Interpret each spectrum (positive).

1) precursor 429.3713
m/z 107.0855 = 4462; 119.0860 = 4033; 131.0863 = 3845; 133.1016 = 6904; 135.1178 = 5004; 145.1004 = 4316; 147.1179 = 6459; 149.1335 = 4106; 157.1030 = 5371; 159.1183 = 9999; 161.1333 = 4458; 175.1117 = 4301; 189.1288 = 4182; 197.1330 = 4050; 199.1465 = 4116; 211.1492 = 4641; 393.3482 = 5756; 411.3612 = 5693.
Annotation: Composition C29H49O2+; not identified further. Likely class: Steroids and steroid derivatives. (p = 1.00). RT 8.6 min.
Peak formulas, by exact mass: m/z 107.0855 C8H11+; m/z 119.0860 C9H11+; m/z 131.0863 C10H11+; m/z 133.1016 C10H13+; m/z 135.1178 C10H15+; m/z 147.1179 C11H15+; m/z 149.1335 C11H17+; m/z 161.1333 C12H17+; m/z 175.1117 C12H15O+; m/z 189.1288 C13H17O+; m/z 197.1330 C15H17+; m/z 211.1492 C16H19+; m/z 411.3612 C29H47O+ (loss of H2O)

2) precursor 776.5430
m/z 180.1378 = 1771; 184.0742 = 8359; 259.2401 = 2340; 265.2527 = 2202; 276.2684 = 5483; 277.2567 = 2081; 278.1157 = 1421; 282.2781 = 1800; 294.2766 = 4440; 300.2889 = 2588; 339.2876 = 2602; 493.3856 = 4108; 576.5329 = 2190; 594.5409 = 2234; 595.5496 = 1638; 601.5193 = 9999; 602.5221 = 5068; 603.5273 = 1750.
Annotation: Unassigned. RT 8.6 min.

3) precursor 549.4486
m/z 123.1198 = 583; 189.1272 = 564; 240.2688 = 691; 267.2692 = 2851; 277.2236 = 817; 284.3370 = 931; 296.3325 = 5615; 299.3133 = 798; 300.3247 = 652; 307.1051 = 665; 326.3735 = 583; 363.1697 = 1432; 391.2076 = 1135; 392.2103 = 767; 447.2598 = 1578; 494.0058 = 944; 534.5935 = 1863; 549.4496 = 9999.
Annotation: Composition C32H62NaO5+; not identified further. Another ion of the same compound would help confirm this. RT 8.7 min.

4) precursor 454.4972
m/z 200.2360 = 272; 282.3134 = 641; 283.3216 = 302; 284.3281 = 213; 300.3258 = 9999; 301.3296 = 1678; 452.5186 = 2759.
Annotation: Ion formula probably C30H64NO+. (p = 0.81). RT 8.9 min.
Peak formulas, by exact mass: m/z 300.3258 C19H42NO+

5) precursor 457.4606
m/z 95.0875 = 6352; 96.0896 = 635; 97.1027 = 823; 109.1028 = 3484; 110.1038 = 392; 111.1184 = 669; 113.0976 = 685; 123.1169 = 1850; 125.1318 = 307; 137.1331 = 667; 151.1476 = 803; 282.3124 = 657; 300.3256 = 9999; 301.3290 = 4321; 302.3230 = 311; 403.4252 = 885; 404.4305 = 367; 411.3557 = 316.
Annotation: Composition C29H61O3+; not identified further. A better scan would help confirm this. Much of the strong signal is not assigned to this ion. RT 9.0 min.

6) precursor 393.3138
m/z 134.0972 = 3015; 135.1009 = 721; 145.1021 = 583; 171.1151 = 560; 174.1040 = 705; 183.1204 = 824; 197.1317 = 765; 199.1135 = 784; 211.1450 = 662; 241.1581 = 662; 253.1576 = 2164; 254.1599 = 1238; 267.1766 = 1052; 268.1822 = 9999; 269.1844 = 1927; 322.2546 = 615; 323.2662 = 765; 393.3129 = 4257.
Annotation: Ion formula probably C28H41O+. A better scan would help confirm this. (p = 0.77). RT 9.0 min.
Peak formulas, by exact mass: m/z 145.1021 C11H13+; m/z 197.1317 C15H17+; m/z 241.1581 C17H21O+; m/z 268.1822 C19H24O+•; m/z 393.3129 C28H41O+ precursor
Possible structures (probability): 1alpha,25-dihydroxyvitamin D2, C=C1C(=CC=C2CCCC3(C)C2CCC3C(C)C=CC(C)C(C)(C)O)CC(O)CC1O as [M+H-2H2O]+ (16%); ergosta-7,9(11),22-trien-3beta,5beta,6beta-triol, CC(C)C(C)C=CC(C)C1CCC2C3=CC(O)C4(O)CC(O)CCC4(C)C3=CCC21C as [M+H-2H2O]+ (5%); C=C(C=CC(C)C1CCC2C3=CC=C4CCCCC4(C)C3CCC21C)C(C)C=O as [M+H]+ (4%); other (75%)

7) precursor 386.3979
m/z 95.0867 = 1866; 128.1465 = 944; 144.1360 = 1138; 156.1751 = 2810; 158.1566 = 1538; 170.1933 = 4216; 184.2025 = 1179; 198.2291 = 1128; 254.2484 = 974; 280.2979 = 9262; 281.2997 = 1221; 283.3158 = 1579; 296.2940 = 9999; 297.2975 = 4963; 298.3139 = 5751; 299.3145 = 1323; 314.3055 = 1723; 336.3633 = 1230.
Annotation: Ion formula probably C24H52NO2+. A better scan would help confirm this. Much of the strong signal is not assigned to this ion. RT 9.0 min.

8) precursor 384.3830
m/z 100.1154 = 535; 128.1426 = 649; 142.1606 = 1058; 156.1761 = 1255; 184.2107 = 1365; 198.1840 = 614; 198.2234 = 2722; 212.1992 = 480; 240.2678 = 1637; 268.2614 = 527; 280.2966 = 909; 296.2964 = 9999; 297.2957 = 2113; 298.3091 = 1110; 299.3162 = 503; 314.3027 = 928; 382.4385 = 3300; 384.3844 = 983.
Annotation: Composition C24H50NO2+; not identified further. A better scan would help confirm this. RT 9.0 min.

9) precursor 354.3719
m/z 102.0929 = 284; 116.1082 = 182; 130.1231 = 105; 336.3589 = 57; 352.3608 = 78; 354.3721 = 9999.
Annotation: Composition C23H48NO+; not identified further. A better scan would help confirm this. RT 9.1 min.

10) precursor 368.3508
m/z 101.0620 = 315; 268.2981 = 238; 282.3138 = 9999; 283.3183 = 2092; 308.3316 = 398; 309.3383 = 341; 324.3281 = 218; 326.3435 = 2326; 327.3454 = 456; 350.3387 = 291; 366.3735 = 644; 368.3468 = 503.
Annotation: Ion formula probably C23H46NO2+. A better scan would help confirm this. RT 9.1 min.

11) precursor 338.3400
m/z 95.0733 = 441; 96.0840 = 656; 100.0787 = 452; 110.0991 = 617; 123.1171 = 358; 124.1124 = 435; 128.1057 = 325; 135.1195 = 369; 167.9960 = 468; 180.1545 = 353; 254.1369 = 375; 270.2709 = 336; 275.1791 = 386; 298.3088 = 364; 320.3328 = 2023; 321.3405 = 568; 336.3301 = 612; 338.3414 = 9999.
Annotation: Composition C22H44NO+; not identified further. A better scan would help confirm this. RT 9.1 min.

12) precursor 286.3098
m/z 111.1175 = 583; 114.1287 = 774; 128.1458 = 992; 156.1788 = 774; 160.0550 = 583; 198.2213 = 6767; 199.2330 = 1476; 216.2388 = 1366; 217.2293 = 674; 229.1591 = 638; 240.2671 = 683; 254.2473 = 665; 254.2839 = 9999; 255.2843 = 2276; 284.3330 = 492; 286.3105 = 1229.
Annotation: Composition C18H40NO+; not identified further. A better scan would help confirm this. (p = 0.98). RT 9.1 min.
Peak formulas, by exact mass: m/z 111.1175 C8H15+; m/z 114.1287 C7H16N+; m/z 198.2213 C13H28N+ (loss of C5H12O); m/z 254.2839 C17H36N+ (loss of CH4O); m/z 286.3105 C18H40NO+ precursor

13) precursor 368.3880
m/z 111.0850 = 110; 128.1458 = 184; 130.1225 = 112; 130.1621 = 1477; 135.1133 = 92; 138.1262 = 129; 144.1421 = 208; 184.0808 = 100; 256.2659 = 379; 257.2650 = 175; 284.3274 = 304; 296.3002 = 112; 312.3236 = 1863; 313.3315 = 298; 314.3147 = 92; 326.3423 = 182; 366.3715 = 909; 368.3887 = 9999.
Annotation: Composition C24H50NO+; not identified further. A better scan would help confirm this. RT 9.2 min.

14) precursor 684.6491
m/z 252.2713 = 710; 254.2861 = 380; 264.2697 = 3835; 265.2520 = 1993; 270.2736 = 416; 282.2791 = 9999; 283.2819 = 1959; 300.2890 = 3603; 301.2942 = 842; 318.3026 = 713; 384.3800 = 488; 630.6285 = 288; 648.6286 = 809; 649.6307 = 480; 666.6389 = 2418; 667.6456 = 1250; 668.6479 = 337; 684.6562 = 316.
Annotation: Tentatively the lipid Cer 42:0;O4 (C42H85NO5, [M+H]+). (p = 0.53). RT 9.2 min.
Peak formulas, by exact mass: m/z 264.2697 C18H34N+; m/z 265.2520 C18H33O+; m/z 282.2791 C18H36NO+; m/z 300.2890 C18H38NO2+; m/z 318.3026 C18H40NO3+; m/z 648.6286 C42H82NO3+ (loss of 2 H2O); m/z 666.6389 C42H84NO4+ (loss of H2O); m/z 684.6562 C42H86NO5+ precursor

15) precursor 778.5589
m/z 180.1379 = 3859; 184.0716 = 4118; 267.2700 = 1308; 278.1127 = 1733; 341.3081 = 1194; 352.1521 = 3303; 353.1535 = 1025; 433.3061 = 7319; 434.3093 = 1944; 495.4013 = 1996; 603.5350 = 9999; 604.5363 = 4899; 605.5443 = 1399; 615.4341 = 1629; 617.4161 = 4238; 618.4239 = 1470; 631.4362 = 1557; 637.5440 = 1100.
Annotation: Ion formula probably C41H81NO10P+. Likely class: Glycerophospholipids. (p = 0.88). RT 9.3 min.
Peak formulas, by exact mass: m/z 180.1379 C11H18NO+; m/z 267.2700 C18H35O+; m/z 341.3081 C24H39N+•; m/z 352.1521 C14H27NO7P+; m/z 433.3061 C23H46O5P+; m/z 603.5350 C39H71O4+; m/z 617.4161 C33H62O8P+; m/z 631.4362 C34H64O8P+; m/z 637.5440 C39H73O6+

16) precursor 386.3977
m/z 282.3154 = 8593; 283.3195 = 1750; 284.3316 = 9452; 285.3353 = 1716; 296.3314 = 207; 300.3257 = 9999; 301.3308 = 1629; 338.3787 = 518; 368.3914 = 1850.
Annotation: Likely formula C24H51NO2 ([M+H]+, ion C24H52NO2+). (p = 0.72). RT 9.3 min.
Peak formulas, by exact mass: m/z 282.3154 C19H40N+; m/z 284.3316 C19H42N+; m/z 300.3257 C19H42NO+ (loss of C5H10O); m/z 338.3787 C23H48N+ (loss of CH4O2); m/z 368.3914 C24H50NO+ (loss of H2O)

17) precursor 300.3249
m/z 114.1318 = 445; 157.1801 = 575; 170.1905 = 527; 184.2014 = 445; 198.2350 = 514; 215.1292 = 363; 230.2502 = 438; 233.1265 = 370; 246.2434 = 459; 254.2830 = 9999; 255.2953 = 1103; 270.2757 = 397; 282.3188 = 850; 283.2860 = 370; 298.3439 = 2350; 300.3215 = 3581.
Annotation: Ion formula probably C19H42NO+. May be an in-source fragment. RT 9.4 min.

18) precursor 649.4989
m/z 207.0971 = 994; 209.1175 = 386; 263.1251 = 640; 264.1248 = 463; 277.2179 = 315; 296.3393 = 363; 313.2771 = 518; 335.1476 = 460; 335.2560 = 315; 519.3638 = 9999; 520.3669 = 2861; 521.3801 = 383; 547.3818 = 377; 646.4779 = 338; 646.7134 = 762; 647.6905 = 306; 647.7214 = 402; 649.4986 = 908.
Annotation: Ion formula probably C37H70NaO7+. A better scan would help confirm this. (p = 0.74). RT 9.5 min.
Peak formulas, by exact mass: m/z 263.1251 C13H20NaO4+; m/z 519.3638 C29H52NaO6+; m/z 649.4986 C37H70NaO7+ precursor

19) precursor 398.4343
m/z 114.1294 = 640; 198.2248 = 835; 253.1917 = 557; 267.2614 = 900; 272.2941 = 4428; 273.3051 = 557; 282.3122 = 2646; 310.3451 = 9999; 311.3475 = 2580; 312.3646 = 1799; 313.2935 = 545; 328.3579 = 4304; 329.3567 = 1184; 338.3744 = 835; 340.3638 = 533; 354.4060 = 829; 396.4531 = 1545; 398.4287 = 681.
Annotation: Ion formula probably C26H56NO+. A better scan would help confirm this. RT 9.5 min.

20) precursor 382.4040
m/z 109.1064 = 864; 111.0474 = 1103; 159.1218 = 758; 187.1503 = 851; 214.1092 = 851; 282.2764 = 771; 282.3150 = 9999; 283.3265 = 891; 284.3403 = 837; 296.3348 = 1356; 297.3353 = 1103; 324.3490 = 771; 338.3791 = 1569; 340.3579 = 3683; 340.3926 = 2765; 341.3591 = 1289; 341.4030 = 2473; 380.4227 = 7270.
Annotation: Ion formula probably C25H52NO+. A better scan would help confirm this. (p = 0.84). RT 9.5 min.
Peak formulas, by exact mass: m/z 282.3150 C19H40N+; m/z 338.3791 C23H48N+ (loss of C2H4O); m/z 340.3579 C22H46NO+ (loss of C3H6); m/z 340.3926 C23H50N+ (loss of C2H2O)

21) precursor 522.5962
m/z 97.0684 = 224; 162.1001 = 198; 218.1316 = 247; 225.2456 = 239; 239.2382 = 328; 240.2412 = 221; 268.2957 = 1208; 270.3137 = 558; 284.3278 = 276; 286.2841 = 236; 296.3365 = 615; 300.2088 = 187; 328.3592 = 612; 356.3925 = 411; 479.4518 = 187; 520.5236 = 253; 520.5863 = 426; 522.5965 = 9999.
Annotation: Ion formula probably C36H76N+. RT 9.5 min.

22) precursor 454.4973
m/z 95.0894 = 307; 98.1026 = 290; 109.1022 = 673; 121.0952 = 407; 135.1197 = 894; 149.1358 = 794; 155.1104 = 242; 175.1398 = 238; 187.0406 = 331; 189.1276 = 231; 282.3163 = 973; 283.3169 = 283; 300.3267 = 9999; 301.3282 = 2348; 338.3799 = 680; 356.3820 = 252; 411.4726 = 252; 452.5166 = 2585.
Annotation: Ion formula probably C30H64NO+. (p = 0.81). RT 9.6 min.
Peak formulas, by exact mass: m/z 109.1022 C8H13+; m/z 282.3163 C19H40N+; m/z 300.3267 C19H42NO+; m/z 338.3799 C23H48N+

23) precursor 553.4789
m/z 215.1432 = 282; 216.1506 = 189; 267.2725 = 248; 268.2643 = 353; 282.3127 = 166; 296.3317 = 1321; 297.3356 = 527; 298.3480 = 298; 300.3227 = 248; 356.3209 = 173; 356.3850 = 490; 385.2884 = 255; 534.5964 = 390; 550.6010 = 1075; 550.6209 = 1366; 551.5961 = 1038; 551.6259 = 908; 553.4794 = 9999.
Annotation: Ion formula probably C32H66NaO5+. Another ion of the same compound would help confirm this. RT 9.7 min.

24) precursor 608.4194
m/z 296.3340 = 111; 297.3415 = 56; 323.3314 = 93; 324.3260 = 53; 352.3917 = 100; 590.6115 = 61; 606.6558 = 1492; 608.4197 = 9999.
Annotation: Ion formula probably C36H60NNaO3P+. Another ion of the same compound would help confirm this. RT 9.7 min.

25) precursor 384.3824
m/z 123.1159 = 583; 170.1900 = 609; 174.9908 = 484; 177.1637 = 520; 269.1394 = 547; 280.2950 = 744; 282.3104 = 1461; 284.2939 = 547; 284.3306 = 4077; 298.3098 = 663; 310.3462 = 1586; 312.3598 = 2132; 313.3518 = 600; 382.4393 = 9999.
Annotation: Composition C24H50NO2+; not identified further. RT 9.7 min.

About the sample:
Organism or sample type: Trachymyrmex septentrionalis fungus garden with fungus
Mass spectrometer: maXis
Study design: Fungus gardens of the ant Trachymyrmex septentrionalis colonized with the fungal strain JKS1884 were deconstructed into many sub-samples and extracted for metabolomics. The design maps chemistry across fungus garden pieces, with ants, blanks and standards as controls.
This injection: material: fungus garden; strain: JKS1884; method: C18 reverse phase, ESI positive, maXis Q-TOF; extract: dichloromethane-methanol 2:1
Study: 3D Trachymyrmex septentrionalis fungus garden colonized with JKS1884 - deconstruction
